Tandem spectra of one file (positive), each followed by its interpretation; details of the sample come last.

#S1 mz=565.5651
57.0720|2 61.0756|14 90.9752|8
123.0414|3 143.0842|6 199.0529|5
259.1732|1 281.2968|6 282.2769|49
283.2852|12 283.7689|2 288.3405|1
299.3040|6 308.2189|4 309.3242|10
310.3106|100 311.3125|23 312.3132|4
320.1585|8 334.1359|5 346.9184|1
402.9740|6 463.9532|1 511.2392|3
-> [M+H]+ of C36H72N2O2; a weak lead is N-[2-(hexadecanoylamino)ethyl]octadecanamide, CCCCCCCCCCCCCCCCCC(=O)NCCNC(=O)CCCCCCCCCCCCCCC or something close to it. A better scan would help confirm this. Estimated probability 0.69. Retention time: 25.4 min.
Fragment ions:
61.0756 C2H9N2+
299.3040 C18H39N2O+
309.3242 C20H41N2+
310.3106 C20H40NO+
Candidates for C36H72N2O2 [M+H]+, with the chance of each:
N-[2-(hexadecanoylamino)ethyl]octadecanamide, CCCCCCCCCCCCCCCCCC(=O)NCCNC(=O)CCCCCCCCCCCCCCC, p=69%
something else, p=31%

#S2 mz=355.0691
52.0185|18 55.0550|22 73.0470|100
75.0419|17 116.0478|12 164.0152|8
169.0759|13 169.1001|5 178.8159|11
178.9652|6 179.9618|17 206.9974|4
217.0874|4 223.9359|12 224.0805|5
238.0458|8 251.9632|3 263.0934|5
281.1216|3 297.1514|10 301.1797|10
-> Reads as siloxane background ion. A better scan would help confirm this. Estimated probability 0.93. Retention time: 25.3 min.

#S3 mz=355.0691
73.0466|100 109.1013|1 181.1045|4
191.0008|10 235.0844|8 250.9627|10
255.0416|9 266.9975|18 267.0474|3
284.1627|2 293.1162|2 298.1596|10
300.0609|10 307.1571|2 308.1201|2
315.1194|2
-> Reads as siloxane background ion. Estimated probability 0.95. Retention time: 25.4 min.

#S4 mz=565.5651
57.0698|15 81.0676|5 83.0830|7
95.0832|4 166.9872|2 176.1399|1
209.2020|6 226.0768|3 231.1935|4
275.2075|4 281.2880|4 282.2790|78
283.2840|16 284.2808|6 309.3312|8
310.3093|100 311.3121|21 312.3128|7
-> [M+H]+ of C36H72N2O2; probably N-[2-(hexadecanoylamino)ethyl]octadecanamide, CCCCCCCCCCCCCCCCCC(=O)NCCNC(=O)CCCCCCCCCCCCCCC or a near isomer. Class: Fatty Acyls. Estimated probability 0.75. Retention time: 25.3 min.
Fragment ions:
57.0698 C4H9+
209.2020 C13H25N2+
282.2790 C18H36NO+
310.3093 C20H40NO+
Candidates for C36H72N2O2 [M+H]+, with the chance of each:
N-[2-(hexadecanoylamino)ethyl]octadecanamide, CCCCCCCCCCCCCCCCCC(=O)NCCNC(=O)CCCCCCCCCCCCCCC, p=75%
something else, p=25%

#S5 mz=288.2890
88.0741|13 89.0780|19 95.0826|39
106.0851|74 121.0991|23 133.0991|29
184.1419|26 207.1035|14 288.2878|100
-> Tentative composition C17H38NO2+. Retention time: 25.4 min.

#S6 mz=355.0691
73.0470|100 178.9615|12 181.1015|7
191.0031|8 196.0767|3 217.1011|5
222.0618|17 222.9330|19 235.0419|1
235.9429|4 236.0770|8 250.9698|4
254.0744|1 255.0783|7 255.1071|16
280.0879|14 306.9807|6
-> Reads as siloxane background ion. A better scan would help confirm this. Estimated probability 0.93. Retention time: 25.4 min.

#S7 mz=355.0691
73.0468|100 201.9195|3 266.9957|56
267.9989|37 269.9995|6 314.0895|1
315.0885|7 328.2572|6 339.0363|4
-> Reads as siloxane background ion. Estimated probability 0.95. Retention time: 25.4 min.

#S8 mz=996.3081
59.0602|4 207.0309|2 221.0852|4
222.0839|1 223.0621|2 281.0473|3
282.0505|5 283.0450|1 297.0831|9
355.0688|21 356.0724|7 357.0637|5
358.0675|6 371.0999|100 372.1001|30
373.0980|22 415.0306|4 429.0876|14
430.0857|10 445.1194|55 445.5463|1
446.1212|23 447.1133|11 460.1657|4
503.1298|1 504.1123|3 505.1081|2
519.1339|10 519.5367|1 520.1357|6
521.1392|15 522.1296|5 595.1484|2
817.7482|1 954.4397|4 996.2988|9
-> Reads as siloxane background ion. A better scan would help confirm this. Estimated probability 0.93. Retention time: 25.4 min.

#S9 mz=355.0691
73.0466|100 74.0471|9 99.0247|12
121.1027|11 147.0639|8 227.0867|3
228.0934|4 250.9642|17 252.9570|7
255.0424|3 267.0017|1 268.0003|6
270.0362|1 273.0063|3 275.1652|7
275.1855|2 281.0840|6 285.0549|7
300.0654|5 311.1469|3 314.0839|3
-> Reads as siloxane background ion. Estimated probability 0.95. Retention time: 25.3 min.

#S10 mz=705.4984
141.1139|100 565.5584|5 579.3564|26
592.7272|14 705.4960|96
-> Tentative composition C45H70O4P+. A better scan would help confirm this. Retention time: 25.4 min.

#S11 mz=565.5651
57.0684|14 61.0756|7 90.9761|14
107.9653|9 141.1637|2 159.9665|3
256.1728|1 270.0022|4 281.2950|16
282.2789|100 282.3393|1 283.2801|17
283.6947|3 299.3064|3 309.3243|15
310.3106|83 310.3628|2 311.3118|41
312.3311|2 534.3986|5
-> [M+H]+ of C36H72N2O2; a weak lead is N-[2-(hexadecanoylamino)ethyl]octadecanamide, CCCCCCCCCCCCCCCCCC(=O)NCCNC(=O)CCCCCCCCCCCCCCC or something close to it. A better scan would help confirm this. Estimated probability 0.69. Retention time: 25.4 min.
Fragment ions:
61.0756 C2H9N2+
281.2950 C18H37N2+
282.2789 C18H36NO+
309.3243 C20H41N2+
310.3106 C20H40NO+
Candidates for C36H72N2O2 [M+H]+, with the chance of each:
N-[2-(hexadecanoylamino)ethyl]octadecanamide, CCCCCCCCCCCCCCCCCC(=O)NCCNC(=O)CCCCCCCCCCCCCCC, p=69%
something else, p=31%

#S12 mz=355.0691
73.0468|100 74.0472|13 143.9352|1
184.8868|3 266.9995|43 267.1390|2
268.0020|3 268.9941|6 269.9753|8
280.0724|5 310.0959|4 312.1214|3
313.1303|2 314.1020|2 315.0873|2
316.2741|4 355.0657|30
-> Reads as siloxane background ion. Estimated probability 0.95. Retention time: 25.3 min.

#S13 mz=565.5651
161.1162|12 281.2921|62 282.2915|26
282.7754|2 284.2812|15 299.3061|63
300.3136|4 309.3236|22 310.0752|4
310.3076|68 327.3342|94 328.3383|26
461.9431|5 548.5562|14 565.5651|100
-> Ion C36H73N2O2+, likely [M+H]+ of C36H72N2O2; structure open. Retention time: 25.4 min.

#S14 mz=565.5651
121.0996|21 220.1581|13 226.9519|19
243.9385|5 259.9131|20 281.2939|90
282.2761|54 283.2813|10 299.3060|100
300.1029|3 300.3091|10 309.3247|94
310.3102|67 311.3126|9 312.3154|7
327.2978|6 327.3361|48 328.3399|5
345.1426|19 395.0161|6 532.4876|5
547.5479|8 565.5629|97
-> [M+H]+ of C36H72N2O2; a weak lead is N-[2-(hexadecanoylamino)ethyl]octadecanamide, CCCCCCCCCCCCCCCCCC(=O)NCCNC(=O)CCCCCCCCCCCCCCC or something close to it. A better scan would help confirm this. Estimated probability 0.65. Retention time: 25.4 min.
Fragment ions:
281.2939 C18H37N2+
299.3060 C18H39N2O+
309.3247 C20H41N2+
310.3102 C20H40NO+
327.3361 C20H43N2O+
565.5629 C36H73N2O2+ (precursor)
Candidates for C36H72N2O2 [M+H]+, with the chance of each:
N-[2-(hexadecanoylamino)ethyl]octadecanamide, CCCCCCCCCCCCCCCCCC(=O)NCCNC(=O)CCCCCCCCCCCCCCC, p=65%
something else, p=35%

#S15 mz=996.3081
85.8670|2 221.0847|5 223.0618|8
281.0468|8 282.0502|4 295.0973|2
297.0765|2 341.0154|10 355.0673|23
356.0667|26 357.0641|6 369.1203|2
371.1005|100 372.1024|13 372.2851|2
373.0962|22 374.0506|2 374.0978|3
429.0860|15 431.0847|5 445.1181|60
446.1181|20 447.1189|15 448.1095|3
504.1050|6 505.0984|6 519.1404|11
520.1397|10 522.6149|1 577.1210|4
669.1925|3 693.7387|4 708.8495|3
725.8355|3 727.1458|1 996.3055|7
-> Reads as siloxane background ion. A better scan would help confirm this. Estimated probability 0.93. Retention time: 25.4 min.

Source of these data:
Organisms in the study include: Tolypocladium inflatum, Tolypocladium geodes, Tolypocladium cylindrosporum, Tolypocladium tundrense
MS platform: 6545 Q-TOF LC/MS
Preparation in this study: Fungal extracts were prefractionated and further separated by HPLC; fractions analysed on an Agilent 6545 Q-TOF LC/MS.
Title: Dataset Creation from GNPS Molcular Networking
